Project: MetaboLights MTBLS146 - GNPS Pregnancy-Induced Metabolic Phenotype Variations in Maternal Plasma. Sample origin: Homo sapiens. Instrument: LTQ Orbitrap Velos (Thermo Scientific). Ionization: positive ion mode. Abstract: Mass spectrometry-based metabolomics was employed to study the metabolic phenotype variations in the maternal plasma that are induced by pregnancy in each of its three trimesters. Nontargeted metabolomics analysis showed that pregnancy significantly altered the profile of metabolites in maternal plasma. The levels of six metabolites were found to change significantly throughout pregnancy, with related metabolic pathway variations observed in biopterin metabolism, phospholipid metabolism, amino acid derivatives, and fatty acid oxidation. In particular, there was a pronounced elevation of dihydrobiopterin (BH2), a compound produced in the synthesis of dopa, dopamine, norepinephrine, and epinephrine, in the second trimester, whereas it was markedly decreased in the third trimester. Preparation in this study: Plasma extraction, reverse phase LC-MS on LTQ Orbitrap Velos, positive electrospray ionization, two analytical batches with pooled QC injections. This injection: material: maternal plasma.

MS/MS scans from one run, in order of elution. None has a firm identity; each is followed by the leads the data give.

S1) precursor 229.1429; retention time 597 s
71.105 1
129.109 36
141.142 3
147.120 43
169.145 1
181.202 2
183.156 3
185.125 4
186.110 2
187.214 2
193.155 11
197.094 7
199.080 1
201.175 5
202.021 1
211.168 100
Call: Ion formula probably C12H21O4+. This scan alone may not settle the call. Much of the strong signal is not assigned to this ion.

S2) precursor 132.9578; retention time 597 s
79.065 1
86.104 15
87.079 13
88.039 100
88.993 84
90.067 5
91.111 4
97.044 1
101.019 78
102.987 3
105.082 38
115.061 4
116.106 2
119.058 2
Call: Likely inorganic or metal-containing ion. This scan alone may not settle the call.

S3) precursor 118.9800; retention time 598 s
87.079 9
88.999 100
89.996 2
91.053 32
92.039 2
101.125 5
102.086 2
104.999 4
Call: Likely inorganic or metal-containing ion. This scan alone may not settle the call.

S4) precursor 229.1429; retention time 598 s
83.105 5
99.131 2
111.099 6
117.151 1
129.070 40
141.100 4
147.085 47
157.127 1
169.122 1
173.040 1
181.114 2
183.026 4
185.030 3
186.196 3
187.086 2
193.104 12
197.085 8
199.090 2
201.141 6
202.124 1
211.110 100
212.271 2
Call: Ion formula probably C12H21O4+. This scan alone may not settle the call. Much of the strong signal is not assigned to this ion.

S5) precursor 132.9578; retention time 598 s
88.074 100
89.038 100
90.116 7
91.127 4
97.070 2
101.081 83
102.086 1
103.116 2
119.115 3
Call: Likely inorganic or metal-containing ion. This scan alone may not settle the call.

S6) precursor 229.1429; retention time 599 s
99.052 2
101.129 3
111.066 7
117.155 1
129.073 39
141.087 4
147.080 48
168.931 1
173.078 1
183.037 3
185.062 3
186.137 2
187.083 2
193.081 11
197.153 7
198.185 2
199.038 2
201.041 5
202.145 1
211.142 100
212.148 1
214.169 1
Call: Ion formula probably C12H21O4+. This scan alone may not settle the call. Much of the strong signal is not assigned to this ion.

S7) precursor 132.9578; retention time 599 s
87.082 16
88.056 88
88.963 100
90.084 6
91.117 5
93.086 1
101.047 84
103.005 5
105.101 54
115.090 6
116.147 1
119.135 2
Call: Likely inorganic or metal-containing ion. This scan alone may not settle the call.

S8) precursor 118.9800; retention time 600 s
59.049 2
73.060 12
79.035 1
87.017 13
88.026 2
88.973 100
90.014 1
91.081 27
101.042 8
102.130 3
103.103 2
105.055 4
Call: Likely inorganic or metal-containing ion. This scan alone may not settle the call.

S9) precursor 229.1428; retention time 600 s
83.100 5
98.974 1
111.067 6
129.063 36
141.057 4
147.064 47 C6H11O4+ (loss of C6H10)
169.137 1
173.164 2
183.013 3
185.087 4
186.133 2
187.094 2
193.092 13
197.018 6
198.197 1
199.101 1
200.242 1
201.156 4
211.131 100 C12H19O3+ (loss of H2O)
212.108 1
214.147 1
Call: Ion formula probably C12H21O4+. This scan alone may not settle the call.

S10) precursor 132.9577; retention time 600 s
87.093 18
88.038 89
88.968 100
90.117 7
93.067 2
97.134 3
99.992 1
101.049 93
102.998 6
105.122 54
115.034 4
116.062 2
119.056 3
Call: Likely inorganic or metal-containing ion. This scan alone may not settle the call.

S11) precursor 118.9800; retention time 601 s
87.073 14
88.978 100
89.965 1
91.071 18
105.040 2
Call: Likely inorganic or metal-containing ion. This scan alone may not settle the call.

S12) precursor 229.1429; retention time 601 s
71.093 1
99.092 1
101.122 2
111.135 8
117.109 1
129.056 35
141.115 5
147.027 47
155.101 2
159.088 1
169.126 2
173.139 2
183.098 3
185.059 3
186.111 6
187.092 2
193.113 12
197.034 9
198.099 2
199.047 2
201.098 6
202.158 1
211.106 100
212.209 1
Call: Ion formula probably C12H21O4+. This scan alone may not settle the call. Much of the strong signal is not assigned to this ion.

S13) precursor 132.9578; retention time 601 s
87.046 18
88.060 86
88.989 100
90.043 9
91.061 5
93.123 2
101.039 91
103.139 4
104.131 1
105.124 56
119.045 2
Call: Likely inorganic or metal-containing ion. This scan alone may not settle the call.

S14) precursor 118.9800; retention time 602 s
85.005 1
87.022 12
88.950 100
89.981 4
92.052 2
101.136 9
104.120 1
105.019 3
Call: Likely inorganic or metal-containing ion. This scan alone may not settle the call.

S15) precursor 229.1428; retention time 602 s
111.085 7
129.081 40
141.156 6
147.045 45
159.207 1
169.017 1
173.109 2
183.043 4
185.079 4
186.041 5
187.168 4
193.090 11
197.077 8
199.103 2
201.083 7
202.137 2
211.131 100 C12H19O3+ (loss of H2O)
212.088 2
Call: Ion formula probably C12H21O4+. This scan alone may not settle the call.

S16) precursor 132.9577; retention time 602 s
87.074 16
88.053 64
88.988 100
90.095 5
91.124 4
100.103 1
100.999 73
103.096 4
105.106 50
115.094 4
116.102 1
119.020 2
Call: Likely inorganic or metal-containing ion. This scan alone may not settle the call.

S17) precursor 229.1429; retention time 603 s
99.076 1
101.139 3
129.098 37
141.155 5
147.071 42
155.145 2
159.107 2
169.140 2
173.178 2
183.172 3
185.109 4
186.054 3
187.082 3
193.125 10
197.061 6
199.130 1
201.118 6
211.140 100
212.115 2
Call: The ion is C12H21O4+. This scan alone may not settle the call. Much of the strong signal is not assigned to this ion.

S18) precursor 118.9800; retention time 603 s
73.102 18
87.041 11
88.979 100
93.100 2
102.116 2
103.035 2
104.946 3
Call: Likely inorganic or metal-containing ion. This scan alone may not settle the call.

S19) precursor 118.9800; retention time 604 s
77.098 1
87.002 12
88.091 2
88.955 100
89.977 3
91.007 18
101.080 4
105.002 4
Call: Likely inorganic or metal-containing ion. This scan alone may not settle the call.
